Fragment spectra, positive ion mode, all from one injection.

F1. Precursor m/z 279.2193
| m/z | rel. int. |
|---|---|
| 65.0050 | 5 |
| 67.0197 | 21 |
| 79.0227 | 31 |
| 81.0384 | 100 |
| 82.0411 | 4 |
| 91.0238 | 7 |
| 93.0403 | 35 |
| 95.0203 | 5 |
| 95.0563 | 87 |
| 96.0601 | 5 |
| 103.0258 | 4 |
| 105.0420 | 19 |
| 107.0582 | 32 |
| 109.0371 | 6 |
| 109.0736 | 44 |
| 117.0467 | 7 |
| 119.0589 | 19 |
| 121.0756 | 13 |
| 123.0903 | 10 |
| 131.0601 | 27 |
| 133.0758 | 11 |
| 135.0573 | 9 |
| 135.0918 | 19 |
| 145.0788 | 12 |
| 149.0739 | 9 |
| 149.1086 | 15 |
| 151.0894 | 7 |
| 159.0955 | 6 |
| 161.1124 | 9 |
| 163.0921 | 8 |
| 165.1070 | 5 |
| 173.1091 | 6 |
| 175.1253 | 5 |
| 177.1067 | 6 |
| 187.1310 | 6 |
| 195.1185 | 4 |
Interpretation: Low-mass fragments fit 135.0918 C8H11N2+, 121.0756 C7H9N2+. Elutes at 5.1 min.

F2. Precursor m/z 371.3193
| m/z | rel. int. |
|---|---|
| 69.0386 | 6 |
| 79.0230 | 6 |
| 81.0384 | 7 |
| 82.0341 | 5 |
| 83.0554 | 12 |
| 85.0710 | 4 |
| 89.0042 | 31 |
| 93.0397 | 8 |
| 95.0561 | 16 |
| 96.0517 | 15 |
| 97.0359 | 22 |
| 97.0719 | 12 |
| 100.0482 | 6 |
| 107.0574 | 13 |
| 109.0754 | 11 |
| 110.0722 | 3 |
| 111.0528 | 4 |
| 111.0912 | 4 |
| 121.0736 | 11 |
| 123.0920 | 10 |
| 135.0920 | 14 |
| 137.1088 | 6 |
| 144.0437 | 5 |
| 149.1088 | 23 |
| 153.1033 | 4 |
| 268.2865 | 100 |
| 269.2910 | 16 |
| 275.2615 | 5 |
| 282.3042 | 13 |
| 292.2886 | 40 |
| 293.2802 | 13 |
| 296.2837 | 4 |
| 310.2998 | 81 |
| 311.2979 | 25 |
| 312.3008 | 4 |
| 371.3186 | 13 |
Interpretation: Precursor loses C2H4O2 to 311.2979. Low-mass fragments fit 135.0920 C8H11N2+, 123.0920 C7H11N2+. Elutes at 5.2 min.

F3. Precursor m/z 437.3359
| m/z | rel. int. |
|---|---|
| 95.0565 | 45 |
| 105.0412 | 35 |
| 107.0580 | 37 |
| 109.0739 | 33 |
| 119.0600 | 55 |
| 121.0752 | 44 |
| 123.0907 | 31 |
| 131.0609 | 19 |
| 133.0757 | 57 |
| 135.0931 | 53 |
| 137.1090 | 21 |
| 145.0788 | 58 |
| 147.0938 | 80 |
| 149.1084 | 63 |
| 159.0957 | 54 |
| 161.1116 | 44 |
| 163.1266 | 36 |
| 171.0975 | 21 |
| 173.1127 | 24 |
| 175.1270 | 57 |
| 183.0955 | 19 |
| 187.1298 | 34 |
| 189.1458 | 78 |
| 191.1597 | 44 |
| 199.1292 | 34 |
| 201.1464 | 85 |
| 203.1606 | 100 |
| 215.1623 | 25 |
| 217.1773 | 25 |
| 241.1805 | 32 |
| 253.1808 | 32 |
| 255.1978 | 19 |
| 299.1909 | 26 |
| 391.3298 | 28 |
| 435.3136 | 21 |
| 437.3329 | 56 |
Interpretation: Precursor loses CH2O2 to 391.3298. Low-mass fragments fit 119.0600 C7H7N2+. Elutes at 5.0 min.

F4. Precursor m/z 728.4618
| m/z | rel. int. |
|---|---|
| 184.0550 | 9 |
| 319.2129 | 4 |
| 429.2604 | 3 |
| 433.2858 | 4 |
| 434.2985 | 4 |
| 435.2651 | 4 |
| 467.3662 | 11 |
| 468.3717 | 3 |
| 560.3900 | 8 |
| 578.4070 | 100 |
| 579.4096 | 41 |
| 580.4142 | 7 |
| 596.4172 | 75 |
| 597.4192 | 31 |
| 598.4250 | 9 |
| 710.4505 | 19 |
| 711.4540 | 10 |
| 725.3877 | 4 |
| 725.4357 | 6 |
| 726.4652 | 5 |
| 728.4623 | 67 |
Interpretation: Precursor loses H2O to 710.4505, C5H8O4 to 596.4172. Elutes at 5.4 min.

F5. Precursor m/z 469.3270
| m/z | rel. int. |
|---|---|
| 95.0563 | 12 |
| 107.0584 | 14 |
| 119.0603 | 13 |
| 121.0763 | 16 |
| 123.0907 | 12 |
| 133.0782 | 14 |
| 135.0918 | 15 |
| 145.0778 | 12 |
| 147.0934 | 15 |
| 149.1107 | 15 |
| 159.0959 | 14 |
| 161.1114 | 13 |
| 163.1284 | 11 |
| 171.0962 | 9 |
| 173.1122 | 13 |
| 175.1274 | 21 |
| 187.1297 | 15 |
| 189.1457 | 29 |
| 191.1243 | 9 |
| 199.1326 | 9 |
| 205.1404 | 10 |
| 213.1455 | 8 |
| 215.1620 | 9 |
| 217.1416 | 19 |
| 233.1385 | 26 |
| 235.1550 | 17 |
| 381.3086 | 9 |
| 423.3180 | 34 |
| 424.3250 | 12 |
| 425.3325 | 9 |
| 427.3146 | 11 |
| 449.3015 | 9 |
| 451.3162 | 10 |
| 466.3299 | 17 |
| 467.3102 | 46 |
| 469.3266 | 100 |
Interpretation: Precursor loses H2O to 451.3162, C2H2O to 427.3146. Low-mass fragments fit 135.0918 C8H11N2+, 121.0763 C7H9N2+, 119.0603 C7H7N2+. Elutes at 5.4 min.

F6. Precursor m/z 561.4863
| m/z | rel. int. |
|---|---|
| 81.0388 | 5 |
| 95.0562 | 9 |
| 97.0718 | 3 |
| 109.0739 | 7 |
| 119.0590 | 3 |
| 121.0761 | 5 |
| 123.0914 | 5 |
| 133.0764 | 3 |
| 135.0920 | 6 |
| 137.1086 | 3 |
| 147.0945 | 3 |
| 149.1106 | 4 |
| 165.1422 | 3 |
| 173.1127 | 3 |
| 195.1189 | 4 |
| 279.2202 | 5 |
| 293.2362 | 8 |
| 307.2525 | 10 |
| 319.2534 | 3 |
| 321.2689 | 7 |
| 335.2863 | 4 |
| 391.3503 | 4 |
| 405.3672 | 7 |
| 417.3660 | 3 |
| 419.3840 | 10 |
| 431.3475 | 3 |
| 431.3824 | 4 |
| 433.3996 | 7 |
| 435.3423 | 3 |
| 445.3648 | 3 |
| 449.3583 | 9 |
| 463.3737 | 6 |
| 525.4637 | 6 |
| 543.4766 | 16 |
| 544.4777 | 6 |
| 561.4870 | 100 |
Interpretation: Precursor loses 2 H2O to 525.4637. Low-mass fragments fit 135.0920 C8H11N2+, 123.0914 C7H11N2+, 121.0761 C7H9N2+. Elutes at 5.3 min.

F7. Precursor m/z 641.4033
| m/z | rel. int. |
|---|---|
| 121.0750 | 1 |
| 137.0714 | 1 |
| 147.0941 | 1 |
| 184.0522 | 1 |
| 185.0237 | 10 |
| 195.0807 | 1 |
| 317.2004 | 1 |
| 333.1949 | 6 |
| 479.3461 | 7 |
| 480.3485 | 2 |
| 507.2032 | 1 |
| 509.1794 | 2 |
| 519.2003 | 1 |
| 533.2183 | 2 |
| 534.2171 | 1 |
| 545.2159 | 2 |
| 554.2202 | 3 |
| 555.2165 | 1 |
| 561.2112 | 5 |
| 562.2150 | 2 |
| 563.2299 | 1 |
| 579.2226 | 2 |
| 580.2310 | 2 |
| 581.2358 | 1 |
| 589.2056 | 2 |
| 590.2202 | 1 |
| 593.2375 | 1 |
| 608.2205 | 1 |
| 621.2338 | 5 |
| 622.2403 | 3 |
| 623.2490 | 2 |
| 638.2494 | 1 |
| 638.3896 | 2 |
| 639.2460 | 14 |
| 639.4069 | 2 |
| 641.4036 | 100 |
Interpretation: Ion formula probably C36H58NaO8+. A better scan would help confirm this. Elutes at 4.9 min.

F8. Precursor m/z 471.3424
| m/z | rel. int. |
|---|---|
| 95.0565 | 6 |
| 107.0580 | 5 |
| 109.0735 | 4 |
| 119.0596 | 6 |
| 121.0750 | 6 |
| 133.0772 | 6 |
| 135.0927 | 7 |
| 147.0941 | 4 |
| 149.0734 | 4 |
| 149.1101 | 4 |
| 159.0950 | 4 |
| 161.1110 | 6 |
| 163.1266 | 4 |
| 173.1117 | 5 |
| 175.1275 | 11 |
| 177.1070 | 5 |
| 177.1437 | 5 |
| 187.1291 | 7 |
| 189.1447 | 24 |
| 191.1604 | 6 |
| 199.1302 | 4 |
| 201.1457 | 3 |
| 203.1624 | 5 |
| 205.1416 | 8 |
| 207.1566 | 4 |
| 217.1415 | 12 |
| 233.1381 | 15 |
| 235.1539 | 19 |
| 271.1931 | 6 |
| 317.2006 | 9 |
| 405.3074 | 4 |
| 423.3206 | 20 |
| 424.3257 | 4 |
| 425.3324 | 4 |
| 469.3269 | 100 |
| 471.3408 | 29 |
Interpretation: Tentative formulas, best first: C25H47N2O6+ 0.46. Elutes at 5.3 min.

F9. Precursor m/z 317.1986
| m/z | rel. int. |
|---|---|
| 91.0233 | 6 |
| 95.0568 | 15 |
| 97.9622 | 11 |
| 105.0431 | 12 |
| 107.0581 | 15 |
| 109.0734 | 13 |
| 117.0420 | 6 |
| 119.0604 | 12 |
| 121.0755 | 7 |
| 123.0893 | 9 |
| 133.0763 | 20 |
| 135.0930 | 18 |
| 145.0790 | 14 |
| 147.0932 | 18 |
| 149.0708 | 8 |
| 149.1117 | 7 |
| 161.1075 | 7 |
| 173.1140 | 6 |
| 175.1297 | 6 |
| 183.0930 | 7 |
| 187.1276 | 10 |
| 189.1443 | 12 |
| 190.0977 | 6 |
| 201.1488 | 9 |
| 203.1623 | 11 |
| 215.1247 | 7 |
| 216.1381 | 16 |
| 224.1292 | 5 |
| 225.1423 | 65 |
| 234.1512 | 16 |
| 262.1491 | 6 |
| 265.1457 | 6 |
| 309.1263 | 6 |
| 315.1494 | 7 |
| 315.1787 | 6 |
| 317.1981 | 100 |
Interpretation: Low-mass fragments fit 161.1075 C10H13N2+, 119.0604 C7H7N2+. Elutes at 5.2 min.

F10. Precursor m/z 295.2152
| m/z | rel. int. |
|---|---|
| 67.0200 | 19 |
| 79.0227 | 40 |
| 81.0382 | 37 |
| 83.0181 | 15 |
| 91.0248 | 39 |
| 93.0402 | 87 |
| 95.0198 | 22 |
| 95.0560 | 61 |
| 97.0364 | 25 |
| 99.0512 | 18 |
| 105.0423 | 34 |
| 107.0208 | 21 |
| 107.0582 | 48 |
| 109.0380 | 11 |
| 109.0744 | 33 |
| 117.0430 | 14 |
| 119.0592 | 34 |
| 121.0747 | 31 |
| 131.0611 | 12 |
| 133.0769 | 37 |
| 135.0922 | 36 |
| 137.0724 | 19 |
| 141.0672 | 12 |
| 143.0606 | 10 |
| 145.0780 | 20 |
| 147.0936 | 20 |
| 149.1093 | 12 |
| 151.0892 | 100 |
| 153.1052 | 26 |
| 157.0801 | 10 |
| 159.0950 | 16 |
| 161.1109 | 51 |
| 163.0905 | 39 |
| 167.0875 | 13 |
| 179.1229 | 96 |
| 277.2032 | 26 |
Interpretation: Precursor loses H2O to 277.2032. Low-mass fragments fit 143.0606 C9H7N2+. Elutes at 5.1 min.

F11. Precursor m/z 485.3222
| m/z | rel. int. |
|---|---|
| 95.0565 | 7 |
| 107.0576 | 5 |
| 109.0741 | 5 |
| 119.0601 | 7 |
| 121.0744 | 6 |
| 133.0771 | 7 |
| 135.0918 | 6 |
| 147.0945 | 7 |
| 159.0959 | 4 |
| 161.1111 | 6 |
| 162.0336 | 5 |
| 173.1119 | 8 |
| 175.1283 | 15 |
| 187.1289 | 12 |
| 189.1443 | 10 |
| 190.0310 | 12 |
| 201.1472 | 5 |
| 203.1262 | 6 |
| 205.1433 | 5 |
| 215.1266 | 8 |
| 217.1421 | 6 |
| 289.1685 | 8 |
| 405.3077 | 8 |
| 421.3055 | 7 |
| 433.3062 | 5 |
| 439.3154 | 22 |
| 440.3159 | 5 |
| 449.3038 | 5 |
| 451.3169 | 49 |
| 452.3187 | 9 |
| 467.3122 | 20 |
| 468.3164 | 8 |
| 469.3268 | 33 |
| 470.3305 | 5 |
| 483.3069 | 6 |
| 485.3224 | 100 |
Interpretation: Tentative formulas, best first: C25H45N2O7+ 0.51. The first would be C25H44N2O7 as [M+H]+. Under C25H45N2O7+: fragments: 467.3122 C25H43N2O6+, 439.3154 C24H43N2O5+, 421.3055 C24H41N2O4+, 205.1433 C10H21O4+, 135.0918 C8H11N2+, 119.0601 C7H7N2+. Precursor loses CH2O2 to 439.3154, CH2O2 + H2O to 421.3055. Elutes at 4.7 min.

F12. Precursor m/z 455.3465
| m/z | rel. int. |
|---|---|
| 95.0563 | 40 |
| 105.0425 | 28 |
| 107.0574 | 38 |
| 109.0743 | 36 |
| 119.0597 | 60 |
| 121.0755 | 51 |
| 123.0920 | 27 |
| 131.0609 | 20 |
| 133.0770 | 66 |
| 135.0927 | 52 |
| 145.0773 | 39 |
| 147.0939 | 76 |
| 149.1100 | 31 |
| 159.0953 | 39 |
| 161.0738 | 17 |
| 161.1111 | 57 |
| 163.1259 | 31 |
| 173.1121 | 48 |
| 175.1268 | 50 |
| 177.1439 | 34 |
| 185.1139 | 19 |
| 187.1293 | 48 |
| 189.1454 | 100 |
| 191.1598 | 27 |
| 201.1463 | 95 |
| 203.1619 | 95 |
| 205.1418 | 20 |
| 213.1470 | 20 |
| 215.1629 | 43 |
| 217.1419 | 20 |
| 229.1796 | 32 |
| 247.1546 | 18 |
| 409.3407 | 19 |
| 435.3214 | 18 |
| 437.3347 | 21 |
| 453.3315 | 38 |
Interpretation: Precursor loses H2O to 437.3347, CH2O2 to 409.3407. Low-mass fragments fit 131.0609 C8H7N2+, 123.0920 C7H11N2+. Elutes at 5.0 min.

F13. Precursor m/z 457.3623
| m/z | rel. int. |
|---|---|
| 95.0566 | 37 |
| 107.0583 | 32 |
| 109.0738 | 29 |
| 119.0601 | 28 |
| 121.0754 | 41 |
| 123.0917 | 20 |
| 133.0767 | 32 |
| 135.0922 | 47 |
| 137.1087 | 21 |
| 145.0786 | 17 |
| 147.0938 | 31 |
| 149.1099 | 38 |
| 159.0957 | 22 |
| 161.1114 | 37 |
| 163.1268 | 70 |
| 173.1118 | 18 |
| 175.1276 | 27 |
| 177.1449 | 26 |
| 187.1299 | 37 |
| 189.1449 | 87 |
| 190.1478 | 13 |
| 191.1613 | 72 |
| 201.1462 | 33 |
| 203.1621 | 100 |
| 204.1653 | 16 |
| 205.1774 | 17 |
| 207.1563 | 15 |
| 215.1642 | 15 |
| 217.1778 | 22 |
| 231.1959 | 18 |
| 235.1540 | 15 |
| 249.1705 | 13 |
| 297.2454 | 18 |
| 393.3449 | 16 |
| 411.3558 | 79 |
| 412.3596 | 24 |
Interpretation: Precursor loses CH2O2 to 411.3558, CH2O2 + H2O to 393.3449. Low-mass fragments fit 123.0917 C7H11N2+, 119.0601 C7H7N2+. Elutes at 4.9 min.

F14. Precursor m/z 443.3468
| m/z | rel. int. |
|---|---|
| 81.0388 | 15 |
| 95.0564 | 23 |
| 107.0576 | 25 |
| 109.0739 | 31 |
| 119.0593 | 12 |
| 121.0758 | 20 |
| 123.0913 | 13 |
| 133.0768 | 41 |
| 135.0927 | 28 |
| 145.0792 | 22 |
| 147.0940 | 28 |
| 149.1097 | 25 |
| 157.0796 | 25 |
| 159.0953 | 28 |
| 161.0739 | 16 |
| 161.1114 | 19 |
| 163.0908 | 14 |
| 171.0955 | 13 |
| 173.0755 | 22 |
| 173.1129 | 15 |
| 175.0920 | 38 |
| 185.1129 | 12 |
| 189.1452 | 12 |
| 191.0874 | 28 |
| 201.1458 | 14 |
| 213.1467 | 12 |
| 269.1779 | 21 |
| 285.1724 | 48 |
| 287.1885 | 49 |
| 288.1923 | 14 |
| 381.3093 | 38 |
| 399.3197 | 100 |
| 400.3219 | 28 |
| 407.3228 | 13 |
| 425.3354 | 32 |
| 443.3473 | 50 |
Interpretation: Precursor loses H2O to 425.3354. Low-mass fragments fit 123.0913 C7H11N2+, 121.0758 C7H9N2+. Elutes at 4.8 min.

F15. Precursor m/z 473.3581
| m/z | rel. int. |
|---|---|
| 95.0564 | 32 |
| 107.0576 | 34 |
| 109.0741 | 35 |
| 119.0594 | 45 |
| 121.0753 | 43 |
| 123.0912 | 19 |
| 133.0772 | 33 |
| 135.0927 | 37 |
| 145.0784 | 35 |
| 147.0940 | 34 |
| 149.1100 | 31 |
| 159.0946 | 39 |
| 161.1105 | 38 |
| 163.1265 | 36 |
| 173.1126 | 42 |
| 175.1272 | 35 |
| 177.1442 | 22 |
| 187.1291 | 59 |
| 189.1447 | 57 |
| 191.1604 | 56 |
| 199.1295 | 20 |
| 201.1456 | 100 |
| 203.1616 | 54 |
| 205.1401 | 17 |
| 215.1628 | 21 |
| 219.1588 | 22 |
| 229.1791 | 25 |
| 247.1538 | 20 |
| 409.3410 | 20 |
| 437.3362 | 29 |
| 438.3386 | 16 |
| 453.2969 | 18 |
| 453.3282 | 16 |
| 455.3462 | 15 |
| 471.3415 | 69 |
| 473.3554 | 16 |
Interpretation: Precursor loses H2O to 455.3462, 2 H2O to 437.3362, CH2O2 + H2O to 409.3410. Elutes at 4.8 min.

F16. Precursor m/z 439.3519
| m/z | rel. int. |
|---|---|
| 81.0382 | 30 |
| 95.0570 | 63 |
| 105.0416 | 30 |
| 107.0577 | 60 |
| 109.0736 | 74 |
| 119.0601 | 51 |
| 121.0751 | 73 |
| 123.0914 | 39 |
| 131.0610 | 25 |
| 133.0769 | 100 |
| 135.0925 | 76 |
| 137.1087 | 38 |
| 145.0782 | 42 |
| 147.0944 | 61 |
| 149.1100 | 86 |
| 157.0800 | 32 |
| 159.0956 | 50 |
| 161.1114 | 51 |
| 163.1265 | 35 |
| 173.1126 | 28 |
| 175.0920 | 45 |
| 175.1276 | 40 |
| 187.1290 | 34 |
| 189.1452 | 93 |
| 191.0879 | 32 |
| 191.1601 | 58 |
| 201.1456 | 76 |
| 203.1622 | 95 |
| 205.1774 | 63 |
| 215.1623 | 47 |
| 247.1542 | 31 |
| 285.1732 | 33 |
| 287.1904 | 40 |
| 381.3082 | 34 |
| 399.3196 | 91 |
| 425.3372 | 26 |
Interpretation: Low-mass fragments fit 123.0914 C7H11N2+, 119.0601 C7H7N2+. Elutes at 4.8 min.

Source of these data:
Organism or sample type: Trachymyrmex septentrionalis and its fungal garden
Mass spectrometer: impact HD
Study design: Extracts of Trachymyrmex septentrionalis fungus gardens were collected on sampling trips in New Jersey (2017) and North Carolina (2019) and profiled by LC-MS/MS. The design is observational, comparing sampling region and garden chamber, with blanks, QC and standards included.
Latitude and longitude as deposited: 34.92 N, 79.35 W
Chamber: bottom
Material: fungus garden
Extract: dichloromethane:methanol 2:1
Title: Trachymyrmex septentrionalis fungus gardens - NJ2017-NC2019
